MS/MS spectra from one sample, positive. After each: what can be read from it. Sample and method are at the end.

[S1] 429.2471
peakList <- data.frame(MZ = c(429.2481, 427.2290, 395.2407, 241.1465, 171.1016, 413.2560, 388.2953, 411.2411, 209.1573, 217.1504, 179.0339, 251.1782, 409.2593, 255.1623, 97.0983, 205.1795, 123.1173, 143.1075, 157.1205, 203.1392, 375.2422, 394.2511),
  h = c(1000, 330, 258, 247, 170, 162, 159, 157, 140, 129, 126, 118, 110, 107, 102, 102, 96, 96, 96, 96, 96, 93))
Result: Ion formula probably C22H37O8+. A better scan would help confirm this. Retention time: 266 s.

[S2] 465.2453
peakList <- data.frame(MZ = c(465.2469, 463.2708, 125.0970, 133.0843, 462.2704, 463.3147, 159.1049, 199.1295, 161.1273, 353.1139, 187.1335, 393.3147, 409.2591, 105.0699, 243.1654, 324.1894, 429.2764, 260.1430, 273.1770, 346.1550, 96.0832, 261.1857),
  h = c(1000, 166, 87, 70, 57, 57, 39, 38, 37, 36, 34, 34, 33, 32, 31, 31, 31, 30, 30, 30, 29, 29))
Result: Ion formula probably C23H38NaO8+. Retention time: 267 s.

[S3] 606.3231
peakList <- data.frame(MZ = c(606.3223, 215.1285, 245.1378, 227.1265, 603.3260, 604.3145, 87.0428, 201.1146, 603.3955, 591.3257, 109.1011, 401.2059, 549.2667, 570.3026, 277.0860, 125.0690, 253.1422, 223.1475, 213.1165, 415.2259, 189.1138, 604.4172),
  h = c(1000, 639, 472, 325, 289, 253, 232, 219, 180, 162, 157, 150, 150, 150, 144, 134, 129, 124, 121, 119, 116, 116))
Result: Losses from the precursor: 2 H2O to 570.3026. Low-mass fragments fit 109.1011 C8H13+. Retention time: 267 s.

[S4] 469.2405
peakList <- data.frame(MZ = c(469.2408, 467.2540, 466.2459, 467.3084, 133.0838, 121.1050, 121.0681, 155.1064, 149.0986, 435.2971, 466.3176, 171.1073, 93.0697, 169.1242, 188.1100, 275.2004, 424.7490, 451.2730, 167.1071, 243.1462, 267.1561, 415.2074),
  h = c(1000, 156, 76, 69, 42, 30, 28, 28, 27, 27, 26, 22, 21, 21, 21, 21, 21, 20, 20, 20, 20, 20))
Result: Ion formula probably C23H34N4NaO5+. This ion alone may not settle the call. Retention time: 266 s.

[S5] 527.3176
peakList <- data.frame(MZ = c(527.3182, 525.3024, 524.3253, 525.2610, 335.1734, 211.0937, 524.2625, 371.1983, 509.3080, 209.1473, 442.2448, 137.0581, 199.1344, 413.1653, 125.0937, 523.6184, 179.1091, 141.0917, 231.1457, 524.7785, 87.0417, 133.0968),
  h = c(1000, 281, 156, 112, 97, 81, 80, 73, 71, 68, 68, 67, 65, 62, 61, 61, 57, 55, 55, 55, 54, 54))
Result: Losses from the precursor: H2O to 509.3080. Low-mass fragments fit 133.0968 C5H13N2O2+. Retention time: 267 s.

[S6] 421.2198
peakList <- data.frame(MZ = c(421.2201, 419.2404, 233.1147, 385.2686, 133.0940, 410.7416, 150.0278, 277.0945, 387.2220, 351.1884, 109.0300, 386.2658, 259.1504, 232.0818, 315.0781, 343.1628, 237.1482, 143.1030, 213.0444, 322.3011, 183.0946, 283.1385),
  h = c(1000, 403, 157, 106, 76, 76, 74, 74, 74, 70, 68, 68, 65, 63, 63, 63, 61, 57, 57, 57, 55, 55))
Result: Ion formula probably C21H34NaO7+. A better scan would help confirm this. Retention time: 267 s.

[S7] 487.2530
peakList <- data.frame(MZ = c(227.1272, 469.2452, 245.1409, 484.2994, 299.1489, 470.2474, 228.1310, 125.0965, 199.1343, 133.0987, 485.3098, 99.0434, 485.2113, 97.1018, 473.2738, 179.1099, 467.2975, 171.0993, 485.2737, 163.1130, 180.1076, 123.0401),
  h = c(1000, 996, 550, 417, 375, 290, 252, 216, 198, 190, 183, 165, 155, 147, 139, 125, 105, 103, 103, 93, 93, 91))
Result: Low-mass fragments fit 125.0965 C8H13O+, 97.1018 C7H13+. Retention time: 265 s.

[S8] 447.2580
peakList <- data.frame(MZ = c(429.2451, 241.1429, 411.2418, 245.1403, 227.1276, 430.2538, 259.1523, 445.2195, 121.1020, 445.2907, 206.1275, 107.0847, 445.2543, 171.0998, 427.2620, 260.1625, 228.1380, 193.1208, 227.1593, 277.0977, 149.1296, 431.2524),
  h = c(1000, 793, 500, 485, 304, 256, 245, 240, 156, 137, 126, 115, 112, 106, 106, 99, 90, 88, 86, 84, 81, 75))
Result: Ion formula probably C23H35N4O5+. A better scan would help confirm this. Retention time: 266 s.
